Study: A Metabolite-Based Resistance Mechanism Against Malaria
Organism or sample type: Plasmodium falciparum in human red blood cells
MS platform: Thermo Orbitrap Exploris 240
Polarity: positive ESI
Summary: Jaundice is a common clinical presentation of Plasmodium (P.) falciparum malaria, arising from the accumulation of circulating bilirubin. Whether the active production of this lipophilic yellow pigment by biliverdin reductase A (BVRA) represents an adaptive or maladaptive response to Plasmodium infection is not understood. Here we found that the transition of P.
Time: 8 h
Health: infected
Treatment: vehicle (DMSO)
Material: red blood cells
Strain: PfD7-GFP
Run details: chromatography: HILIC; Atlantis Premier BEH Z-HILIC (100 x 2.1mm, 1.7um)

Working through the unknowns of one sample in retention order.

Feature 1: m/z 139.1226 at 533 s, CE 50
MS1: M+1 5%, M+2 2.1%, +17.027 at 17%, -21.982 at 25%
42.0336; 4 [C2H4N+] | 70.0651; 5 [C4H8N+] | 83.0288; 3 | 92.1101; 14 | 98.0964; 10 [C6H12N+] | 111.0917; 10 [C6H11N2+] | 121.0398; 5 | 124.0994; 5 |
139.1229; 100 [C8H15N2+ (precursor)]
Annotation?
Composition C8H15N2+; not identified further.

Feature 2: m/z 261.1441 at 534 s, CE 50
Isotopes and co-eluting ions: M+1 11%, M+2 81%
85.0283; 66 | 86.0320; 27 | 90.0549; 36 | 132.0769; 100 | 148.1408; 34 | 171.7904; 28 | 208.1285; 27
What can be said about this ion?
Tentative composition C11H21N2O5+. A better scan would help confirm this.

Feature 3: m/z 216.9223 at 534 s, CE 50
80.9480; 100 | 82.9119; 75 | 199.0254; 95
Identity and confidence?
Probably not a sample metabolite as such: salt cluster ion, C2H2O4ClNa4+. A better scan would help confirm this. The spectrum may be mixed.

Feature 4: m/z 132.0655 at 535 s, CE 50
43.0290; 10 | 44.0494; 77 [C2H6N+] | 68.0494; 7 [C4H6N+] | 86.0599; 18 [C4H8NO+] | 87.0551; 5 | 90.0548; 100 [C3H8NO2+]
What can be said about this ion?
Tentatively N-acetylalanine, CC(=O)NC(C)C(=O)O (C5H9NO3, [M+H]+). Class: Carboxylic acids and derivatives. The spectrum may be mixed.
Possible structures for C5H9NO3 [M+H]+ (probability): 69% N-acetylalanine, CC(=O)NC(C)C(=O)O; 31% other

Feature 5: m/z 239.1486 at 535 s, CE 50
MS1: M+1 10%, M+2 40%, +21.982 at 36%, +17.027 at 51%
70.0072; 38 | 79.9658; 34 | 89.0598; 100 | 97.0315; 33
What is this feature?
Ion C10H23O6+, likely [M+H]+ of C10H22O6; structure open.

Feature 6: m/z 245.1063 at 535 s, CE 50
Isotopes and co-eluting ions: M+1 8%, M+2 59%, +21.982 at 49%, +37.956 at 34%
113.1072; 59 [C6H13N2+] | 133.9502; 41 | 134.9836; 43 | 184.0903; 100 [C8H14N3S+]
Which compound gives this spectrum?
Composition C9H17N4O2S+; not identified further. A better scan would help confirm this.

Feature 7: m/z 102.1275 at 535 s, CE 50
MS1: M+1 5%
46.0651; 7 [C2H8N+] | 62.9642; 6 | 74.0965; 12 [C4H12N+] | 102.1276; 100 [C6H16N+ (precursor)]
Best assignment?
Ion C6H16N+, likely [M+H]+ of C6H15N; structure open. Class: Organonitrogen compounds.
Possible structures for C6H15N [M+H]+ (probability): 45% Triethylamine, CCN(CC)CC; 6% hexylamine, CCCCCCN; 49% other

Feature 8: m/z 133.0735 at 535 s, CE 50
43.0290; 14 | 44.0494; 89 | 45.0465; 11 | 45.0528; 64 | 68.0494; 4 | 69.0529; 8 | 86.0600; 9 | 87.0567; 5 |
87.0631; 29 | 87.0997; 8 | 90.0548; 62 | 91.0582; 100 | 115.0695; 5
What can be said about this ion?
Fragments with one fitting formula: 90.0548 C3H8NO2+, 86.0600 C4H8NO+, 44.0494 C2H6N+. Formula: undetermined. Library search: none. The spectrum may be mixed.

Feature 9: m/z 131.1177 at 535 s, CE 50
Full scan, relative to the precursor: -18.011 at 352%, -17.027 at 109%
43.0291; 14 | 44.0494; 84 [C2H6N+] | 68.0494; 11 [C4H6N+] | 84.8736; 5 | 86.0600; 20 [C4H8NO+] | 88.0757; 11 [C4H10NO+] | 89.8814; 4 | 90.0549; 100 |
104.0280; 6 | 131.1177; 65 [C6H15N2O+ (precursor)]
Best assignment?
Composition C6H15N2O+; not identified further.

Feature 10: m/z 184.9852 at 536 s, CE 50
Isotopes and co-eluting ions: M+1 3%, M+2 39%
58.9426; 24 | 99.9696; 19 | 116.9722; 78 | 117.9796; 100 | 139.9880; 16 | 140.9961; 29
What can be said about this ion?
Reads as inorganic or metal-containing ion.

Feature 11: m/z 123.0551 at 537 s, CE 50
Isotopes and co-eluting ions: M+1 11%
54.0072; 6 | 76.0944; 19 | 80.0494; 28 [C5H6N+] | 123.0551; 100 [C6H7N2O+ (precursor)]
Which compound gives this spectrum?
Ion C6H7N2O+, likely [M+H]+ of C6H6N2O; structure open.
Possible structures for C6H6N2O [M+H]+ (probability): 43% Nicotinamide, NC(=O)c1cccnc1; 11% Isonicotinamide, NC(=O)c1ccncc1; 8% 4H-pyrrolo[1,2-e][1,2,5]oxadiazine, C1=NOc2cccn2C1; 38% other

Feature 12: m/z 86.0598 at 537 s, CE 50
44.0494; 33 [C2H6N+] | 58.0650; 21 [C3H8N+] | 68.0496; 56 [C4H6N+] | 86.0598; 100 [C4H8NO+ (precursor)]
Identity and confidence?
Ion C4H8NO+, likely [M+H]+ of C4H7NO; structure open. The spectrum may be mixed.

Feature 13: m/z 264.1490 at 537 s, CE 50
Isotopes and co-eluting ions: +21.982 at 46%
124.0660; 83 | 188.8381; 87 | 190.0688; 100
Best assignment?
Composition C8H19N6O4+; not identified further. The selected precursor is its M+1 isotope peak.

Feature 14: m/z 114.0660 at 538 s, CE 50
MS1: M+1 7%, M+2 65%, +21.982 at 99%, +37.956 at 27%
43.0179; 5 [C2H3O+] | 44.0494; 100 [C2H6N+] | 68.0495; 6 | 72.0807; 17 | 86.0602; 4 | 86.0716; 9 [C3H8N3+] | 114.0659; 87 [C4H8N3O+ (precursor)]
Identity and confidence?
Likely Creatinine, CN1CC(=O)NC1=N (C4H7N3O, [M+H]+). Class: Carboxylic acids and derivatives.
Possible structures for C4H7N3O [M+H]+ (probability): 87% Creatinine, CN1CC(=O)NC1=N; 13% other

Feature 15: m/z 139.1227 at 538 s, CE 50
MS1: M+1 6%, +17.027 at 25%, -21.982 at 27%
70.0651; 8 [C4H8N+] | 92.1102; 14 | 97.0756; 6 [C5H9N2+] | 98.0962; 7 [C6H12N+] | 111.0916; 11 [C6H11N2+] | 121.0398; 5 | 124.0994; 4 | 139.1229; 100 [C8H15N2+ (precursor)]
Identity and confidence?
Composition C8H15N2+; not identified further.

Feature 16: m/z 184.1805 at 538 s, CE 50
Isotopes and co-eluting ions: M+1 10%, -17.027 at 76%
72.0809; 100 [C4H10N+] | 113.1071; 69 [C6H13N2+] | 115.8876; 45 | 126.0175; 39
What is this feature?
Ion C10H22N3+, likely [M+H]+ of C10H21N3; structure open.

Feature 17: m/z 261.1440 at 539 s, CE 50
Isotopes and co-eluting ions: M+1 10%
84.0444; 68 [C4H6NO+] | 86.0966; 100 [C5H12N+] | 115.0216; 57
Best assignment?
Tentative composition C11H21N2O5+. Class: Carboxylic acids and derivatives.
Possible structures for C11H20N2O5 [M+H]+ (probability): 28% gamma-Glu-Ile, CCC(C)C(NC(=O)CCC(N)C(=O)O)C(=O)O; 6% 2-[[(4S)-4-amino-4-carboxybutanoyl]amino]hexanoic acid, CCCCC(NC(=O)CCC(N)C(=O)O)C(=O)O; 4% Gaburedin C, CCC(C)C(NC(=O)NCCCC(=O)O)C(=O)O; 4% Glu-Leu, CC(C)CC(NC(=O)C(N)CCC(=O)O)C(=O)O; 58% other

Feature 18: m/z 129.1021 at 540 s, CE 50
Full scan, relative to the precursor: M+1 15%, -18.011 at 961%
83.0613; 9 [C4H7N2+] | 112.0992; 47 | 112.1117; 9 | 115.9860; 10 | 129.1019; 100 [C6H13N2O+ (precursor)]
Best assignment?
Composition C6H13N2O+; not identified further. A better scan would help confirm this.
Possible structures for C6H12N2O [M+H]+ (probability): 23% N-(3,4,5,6-tetrahydro-2H-azepin-7-yl)hydroxylamine, ONC1=NCCCCC1; 77% other

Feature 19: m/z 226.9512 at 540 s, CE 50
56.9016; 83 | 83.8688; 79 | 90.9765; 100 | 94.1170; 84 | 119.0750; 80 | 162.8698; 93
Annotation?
Reads as inorganic or metal-containing ion.

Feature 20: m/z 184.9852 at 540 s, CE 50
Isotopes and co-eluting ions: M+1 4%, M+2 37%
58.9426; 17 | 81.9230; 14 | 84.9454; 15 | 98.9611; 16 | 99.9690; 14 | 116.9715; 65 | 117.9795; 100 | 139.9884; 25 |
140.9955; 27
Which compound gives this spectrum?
Reads as inorganic or metal-containing ion.

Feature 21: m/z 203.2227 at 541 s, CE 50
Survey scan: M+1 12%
58.0650; 17 [C3H8N+] | 84.0805; 46 [C5H10N+] | 96.9178; 7 | 112.1119; 100 | 129.1385; 69 [C7H17N2+ (*CCCCNCCCN)]
Identity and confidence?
Spermine, NCCCNCCCCNCCCN; C10H26N4, [M+H]+. No standard was run. Class: Organonitrogen compounds.
Possible structures for C10H26N4 [M+H]+ (probability): 93% Spermine, NCCCNCCCCNCCCN; 7% other

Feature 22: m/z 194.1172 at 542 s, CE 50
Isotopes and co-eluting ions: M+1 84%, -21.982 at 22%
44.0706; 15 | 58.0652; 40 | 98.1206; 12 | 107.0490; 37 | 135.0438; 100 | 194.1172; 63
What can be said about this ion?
Mass differences fit C3H9N to 135.0438. Fragments with one fitting formula: 107.0490 C7H7O+, 58.0652 C3H8N+. Formula: undetermined. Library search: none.
